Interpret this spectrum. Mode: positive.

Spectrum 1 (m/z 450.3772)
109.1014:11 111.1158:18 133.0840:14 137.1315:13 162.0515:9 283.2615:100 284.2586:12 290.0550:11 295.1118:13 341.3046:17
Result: Best ion formula, uncertain: C24H52NO6+. Some main peaks are unassigned, so the spectrum may be mixed. RT = 21.7 min

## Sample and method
Organism listed for the study: Environmental
Instrument: Agilent 6545 LC/Q-TOF
Medium: GAM medium
Treatment: Clofazimine
Study: Drug metabolism by the human gut microbiome
Keywords: Human microbiome, drug metabolism
MassIVE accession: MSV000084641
